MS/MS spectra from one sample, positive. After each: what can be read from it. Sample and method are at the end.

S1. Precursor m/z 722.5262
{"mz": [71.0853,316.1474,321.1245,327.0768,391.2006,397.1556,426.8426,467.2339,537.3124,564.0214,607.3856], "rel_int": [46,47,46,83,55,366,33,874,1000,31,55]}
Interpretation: Ion formula probably C45H73NO4P+. This ion alone may not settle the call. Confidence 0.67. tR 1388 s.
Peaks: 71.0853: C5H11+ | 321.1245: C17H22O4P+ | 327.0768: C18H16O4P+ | 397.1556: C23H26O4P+ | 467.2339: C28H36O4P+ | 537.3124: C33H46O4P+

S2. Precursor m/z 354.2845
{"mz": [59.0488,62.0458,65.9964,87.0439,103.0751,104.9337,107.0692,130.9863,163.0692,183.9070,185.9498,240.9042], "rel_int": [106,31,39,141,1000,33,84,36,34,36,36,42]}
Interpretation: Small ions: 103.0751 C5H11O2+, 87.0439 C4H7O2+, 59.0488 C3H7O+. tR 1388 s.

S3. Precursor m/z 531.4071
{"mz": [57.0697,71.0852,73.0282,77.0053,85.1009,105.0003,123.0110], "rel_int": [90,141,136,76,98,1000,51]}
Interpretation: Likely CCCCCCCCCCCCOC(=O)CCSCCC(=O)OCCCCCCC(O)CCCCC or a close isomer (C30H58O5S, [M+H]+). Likely class: Carboxylic acids and derivatives. Confidence 0.86. tR 1390 s.
Peaks: 57.0697: C4H9+ | 71.0852: C5H11+ | 73.0282: C3H5O2+ | 77.0053: C2H5OS+ | 85.1009: C6H13+ | 105.0003: C3H5O2S+ | 123.0110: C3H7O3S+
Structure candidates for C30H58O5S [M+H]+, most likely first: Didodecyl 3,3'-sulphinylbispropionate, CCCCCCCCCCCCOC(=O)CC[S+]([O-])CCC(=O)OCCCCCCCCCCCC (0.30) | CCCCCCCCCCCCOC(=O)CCSCCC(=O)OCCCCCCC(O)CCCCC (0.05) | CCCCCCCCCCCCOC(=O)CCSCC(O)C(=O)OCCCCCCCCCCCC (0.04) | CC(C)CCCCCCCCCOC(=O)CC[S+]([O-])CCC(=O)OCCCCCCCCCC(C)C (in silico) (0.03) | CCCCCCCCCCCCOC(=O)CCSCCC(=O)OCCCCCCCCCCCCO (in silico) (0.03) | not listed (0.55)

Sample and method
Source given for the study: environmental samples
Acquired on: Q Exactive
Preparation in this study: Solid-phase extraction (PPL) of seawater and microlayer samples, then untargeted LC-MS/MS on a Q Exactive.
Run details: extract: solid-phase extraction (PPL); setting: seaspray mesocosm; material: filter
Dataset: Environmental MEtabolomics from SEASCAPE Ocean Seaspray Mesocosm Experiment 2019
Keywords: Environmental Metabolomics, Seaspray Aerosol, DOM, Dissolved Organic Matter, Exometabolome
